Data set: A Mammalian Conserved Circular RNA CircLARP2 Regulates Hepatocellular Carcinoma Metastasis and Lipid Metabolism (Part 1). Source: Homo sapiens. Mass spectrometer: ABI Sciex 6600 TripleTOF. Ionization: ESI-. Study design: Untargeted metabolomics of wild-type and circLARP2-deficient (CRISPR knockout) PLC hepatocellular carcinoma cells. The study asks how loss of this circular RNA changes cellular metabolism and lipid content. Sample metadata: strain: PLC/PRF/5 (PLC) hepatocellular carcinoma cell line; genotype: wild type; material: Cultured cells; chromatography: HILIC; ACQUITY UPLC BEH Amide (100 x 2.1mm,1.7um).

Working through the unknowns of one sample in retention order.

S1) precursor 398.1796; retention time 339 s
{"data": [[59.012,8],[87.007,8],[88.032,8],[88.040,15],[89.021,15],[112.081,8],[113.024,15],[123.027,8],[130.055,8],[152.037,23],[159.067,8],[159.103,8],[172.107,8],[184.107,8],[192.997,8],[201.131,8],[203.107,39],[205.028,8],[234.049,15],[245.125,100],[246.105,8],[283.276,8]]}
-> Low-mass fragments fit 113.024 C5H5O3-, 88.040 C3H6NO2-. Commonly read as 113.024 (hexuronic acid or hexose fragment), though other structures fit.

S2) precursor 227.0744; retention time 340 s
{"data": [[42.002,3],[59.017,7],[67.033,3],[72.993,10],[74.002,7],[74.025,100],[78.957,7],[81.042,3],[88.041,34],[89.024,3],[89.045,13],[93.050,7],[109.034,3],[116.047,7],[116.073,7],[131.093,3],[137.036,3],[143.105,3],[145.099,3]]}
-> Low-mass fragments fit 74.025 C2H4NO2-, 72.993 C2HO3-. Commonly read as 74.025 (glycinate), though other structures fit.

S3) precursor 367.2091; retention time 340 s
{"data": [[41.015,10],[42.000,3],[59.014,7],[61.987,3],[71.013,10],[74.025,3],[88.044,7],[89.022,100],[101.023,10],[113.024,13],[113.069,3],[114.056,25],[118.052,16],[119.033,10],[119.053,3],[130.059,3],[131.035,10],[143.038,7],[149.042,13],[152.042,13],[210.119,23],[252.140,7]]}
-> Ion C16H27N6O4-, likely [M-H]- of C16H28N6O4; structure open. This scan alone may not settle the call.
Chance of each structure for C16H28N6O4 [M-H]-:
  0.36 H-arg-pro-pro-oh sulfate salt, NC(N)=NCCCC(N)C(=O)N1CCCC1C(=O)N1CCCC1C(=O)O
  0.07 Pro-Arg-Pro, N=C(N)NCCCC(NC(=O)C1CCCN1)C(=O)N1CCCC1C(=O)O
  0.57 something else
Peak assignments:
  m/z 59.014 C2H3O2-
  m/z 71.013 C3H3O2-
  m/z 101.023 C4H5O3-
  m/z 113.024 C5H5O3-
  m/z 114.056 C5H8NO2-
  m/z 210.119 C5H16N5O4- (loss of C11H11N)

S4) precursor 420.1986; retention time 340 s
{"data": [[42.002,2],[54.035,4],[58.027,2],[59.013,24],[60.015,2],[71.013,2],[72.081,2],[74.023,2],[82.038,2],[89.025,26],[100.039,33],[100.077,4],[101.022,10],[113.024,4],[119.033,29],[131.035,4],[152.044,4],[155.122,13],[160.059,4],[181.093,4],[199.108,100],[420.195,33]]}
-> Tentative composition C17H30N3O9-.
Chance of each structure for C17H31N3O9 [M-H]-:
  0.06 CC(=O)NC1C(OC(C)C(NC(=O)C(N)C(C)C)C(=O)O)OC(CO)C(O)C1O (in silico)
  0.04 CC(=O)NC1C(OC(C)C(N)C(=O)NC(C(=O)O)C(C)C)OC(CO)C(O)C1O (in silico)
  0.90 something else
Peak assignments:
  m/z 54.035 C3H4N-
  m/z 59.013 C2H3O2-
  m/z 89.025 C3H5O3-
  m/z 100.077 C5H10NO-
  m/z 113.024 C5H5O3-
  m/z 131.035 C5H7O4-
  m/z 199.108 C9H15N2O3-
  m/z 420.195 C17H30N3O9- (precursor)

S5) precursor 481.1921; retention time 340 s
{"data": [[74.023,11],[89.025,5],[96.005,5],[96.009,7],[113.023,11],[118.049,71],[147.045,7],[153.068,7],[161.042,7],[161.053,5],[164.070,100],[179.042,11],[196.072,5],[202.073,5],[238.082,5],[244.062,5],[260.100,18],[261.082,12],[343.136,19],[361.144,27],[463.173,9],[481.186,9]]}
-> Low-mass fragments fit 96.009 C4H2NO2-, 74.023 C2H4NO2-.

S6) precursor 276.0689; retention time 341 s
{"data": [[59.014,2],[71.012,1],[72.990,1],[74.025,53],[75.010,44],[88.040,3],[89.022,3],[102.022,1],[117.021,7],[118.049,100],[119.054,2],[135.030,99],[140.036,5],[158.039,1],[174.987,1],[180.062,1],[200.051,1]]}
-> Tentative composition C8H13F3NO6-. Another ion of the same compound would help confirm this.
Peak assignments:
  m/z 74.025 C2H4NO2-
  m/z 75.010 C2H3O3-
  m/z 135.030 C4H7O5- (loss of C4H6F3NO)

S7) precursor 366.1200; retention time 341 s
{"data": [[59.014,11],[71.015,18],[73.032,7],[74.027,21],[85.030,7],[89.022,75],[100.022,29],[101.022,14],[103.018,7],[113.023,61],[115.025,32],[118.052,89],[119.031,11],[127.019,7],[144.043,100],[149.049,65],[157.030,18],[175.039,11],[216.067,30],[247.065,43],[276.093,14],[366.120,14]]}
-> Low-mass fragments fit 85.030 C4H5O2-, 59.014 C2H3O2-.

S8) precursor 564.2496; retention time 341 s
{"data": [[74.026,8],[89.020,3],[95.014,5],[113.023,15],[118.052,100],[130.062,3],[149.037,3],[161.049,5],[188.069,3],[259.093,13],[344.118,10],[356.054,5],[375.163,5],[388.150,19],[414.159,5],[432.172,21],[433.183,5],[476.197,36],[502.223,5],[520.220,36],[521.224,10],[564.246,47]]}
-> Low-mass fragments fit 95.014 C5H3O2-, 74.026 C2H4NO2-.

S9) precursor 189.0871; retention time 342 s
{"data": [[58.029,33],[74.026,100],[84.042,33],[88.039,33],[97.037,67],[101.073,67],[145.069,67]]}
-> Ion C7H13N2O4-, likely [M-H]- of C7H14N2O4; structure open. This scan alone may not settle the call.
Chance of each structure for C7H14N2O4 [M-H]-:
  0.22 2-(3-aminopropanoylamino)-3-hydroxybutanoic acid, CC(O)C(NC(=O)CCN)C(=O)O
  0.17 alanyl-threonine, CC(N)C(=O)NC(C(=O)O)C(C)O
  0.06 3-hydroxy-2-[[2-(methylamino)acetyl]amino]butanoic acid, CNCC(=O)NC(C(=O)O)C(C)O
  0.55 something else
Peak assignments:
  m/z 58.029 C2H4NO- (loss of C5H9NO3)
  m/z 74.026 C2H4NO2- (loss of C5H9NO2)
  m/z 101.073 C4H9N2O- (loss of C3H4O3)

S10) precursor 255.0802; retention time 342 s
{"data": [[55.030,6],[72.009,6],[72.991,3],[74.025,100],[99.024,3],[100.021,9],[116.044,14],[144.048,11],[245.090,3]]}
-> Candidate ion formulas, none certain: C11H15N2O3S- (66% of fragment height). Low-mass fragments fit 74.025 C2H4NO2-, 72.009 C2H2NO2-, 55.030 C2H3N2-. Commonly read as 74.025 (glycinate), though other structures fit.

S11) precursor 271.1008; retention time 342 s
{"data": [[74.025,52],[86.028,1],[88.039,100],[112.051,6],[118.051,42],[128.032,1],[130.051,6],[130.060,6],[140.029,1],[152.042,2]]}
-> Low-mass fragments fit 130.051 C5H8NO3-, 118.051 C4H8NO3-, 74.025 C2H4NO2-. Commonly read as 74.025 (glycinate), though other structures fit.

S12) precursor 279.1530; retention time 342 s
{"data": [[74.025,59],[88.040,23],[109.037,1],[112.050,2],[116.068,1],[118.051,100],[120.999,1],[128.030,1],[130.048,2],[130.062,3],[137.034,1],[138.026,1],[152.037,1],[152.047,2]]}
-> Low-mass fragments fit 74.025 C2H4NO2-. Commonly read as 74.025 (glycinate), though other structures fit.

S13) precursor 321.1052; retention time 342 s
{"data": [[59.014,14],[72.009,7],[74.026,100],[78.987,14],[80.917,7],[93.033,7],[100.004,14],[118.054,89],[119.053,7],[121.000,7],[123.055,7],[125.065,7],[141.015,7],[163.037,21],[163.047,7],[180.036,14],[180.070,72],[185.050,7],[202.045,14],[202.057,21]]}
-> Low-mass fragments fit 100.004 C3H2NO3-, 74.026 C2H4NO2-, 72.009 C2H2NO2-, 59.014 C2H3O2-. Commonly read as 74.026 (glycinate), though other structures fit.

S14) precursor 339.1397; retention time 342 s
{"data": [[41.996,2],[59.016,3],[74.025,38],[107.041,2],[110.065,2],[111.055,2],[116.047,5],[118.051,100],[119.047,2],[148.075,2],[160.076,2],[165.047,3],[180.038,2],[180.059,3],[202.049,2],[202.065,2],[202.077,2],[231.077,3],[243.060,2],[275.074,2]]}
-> Candidate ion formulas, none certain: C16H23N2O4S- (86% of fragment height). Low-mass fragments fit 118.051 C4H8NO3-, 74.025 C2H4NO2-. Commonly read as 74.025 (glycinate), though other structures fit.

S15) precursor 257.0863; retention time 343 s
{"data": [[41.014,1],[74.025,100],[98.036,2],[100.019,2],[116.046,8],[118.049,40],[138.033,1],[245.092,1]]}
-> Tentative composition C8H17O9-. Another ion of the same compound would help confirm this. Much of the strong signal is not assigned to this ion.

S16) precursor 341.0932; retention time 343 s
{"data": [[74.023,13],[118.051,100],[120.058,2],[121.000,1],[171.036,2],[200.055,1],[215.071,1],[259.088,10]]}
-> Candidate ion formulas, none certain: C13H17N4O5S- (100% of fragment height). Low-mass fragments fit 118.051 C4H8NO3-, 74.023 C2H4NO2-.

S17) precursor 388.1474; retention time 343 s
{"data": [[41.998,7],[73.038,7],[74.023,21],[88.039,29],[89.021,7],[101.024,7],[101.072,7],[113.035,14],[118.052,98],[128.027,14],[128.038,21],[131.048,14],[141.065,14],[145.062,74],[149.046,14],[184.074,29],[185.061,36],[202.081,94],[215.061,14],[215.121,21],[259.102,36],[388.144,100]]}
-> Low-mass fragments fit 113.035 C4H5N2O2-, 101.072 C4H9N2O-, 74.023 C2H4NO2-. Commonly read as 74.023 (glycinate), though other structures fit.

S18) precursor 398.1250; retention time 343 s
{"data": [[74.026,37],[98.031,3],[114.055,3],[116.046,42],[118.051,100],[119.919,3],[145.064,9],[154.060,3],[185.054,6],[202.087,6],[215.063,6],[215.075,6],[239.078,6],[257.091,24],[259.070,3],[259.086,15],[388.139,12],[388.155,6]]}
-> Probably not a sample metabolite as such: magnesium adduct ion, MgC12H23N4O8Na-.

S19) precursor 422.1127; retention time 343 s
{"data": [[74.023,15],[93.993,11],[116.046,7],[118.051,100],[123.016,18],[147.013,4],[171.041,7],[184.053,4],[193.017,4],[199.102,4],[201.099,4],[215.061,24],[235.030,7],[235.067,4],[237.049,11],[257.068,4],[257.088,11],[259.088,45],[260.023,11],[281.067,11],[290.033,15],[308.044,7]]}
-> Candidate ion formulas, none certain: C18H21N3O7P- (97% of fragment height). Low-mass fragments fit 118.051 C4H8NO3-, 74.023 C2H4NO2-.

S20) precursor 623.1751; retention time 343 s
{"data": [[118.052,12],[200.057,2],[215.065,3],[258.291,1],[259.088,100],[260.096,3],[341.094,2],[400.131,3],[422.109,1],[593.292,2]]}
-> Candidate ion formulas, none certain: C24H35N2O15S- (89% of fragment height).

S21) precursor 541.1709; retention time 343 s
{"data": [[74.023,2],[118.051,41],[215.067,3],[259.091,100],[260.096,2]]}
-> Candidate ion formulas, none certain: C23H29N2O13- (100% of fragment height). Low-mass fragments fit 118.051 C4H8NO3-.

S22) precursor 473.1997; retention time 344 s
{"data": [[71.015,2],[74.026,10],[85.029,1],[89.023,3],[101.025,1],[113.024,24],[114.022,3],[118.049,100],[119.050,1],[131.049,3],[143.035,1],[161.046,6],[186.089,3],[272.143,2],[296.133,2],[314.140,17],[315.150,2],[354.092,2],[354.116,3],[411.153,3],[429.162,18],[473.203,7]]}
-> Low-mass fragments fit 113.024 C5H5O3-, 74.026 C2H4NO2-. Commonly read as 113.024 (hexuronic acid or hexose fragment), though other structures fit.
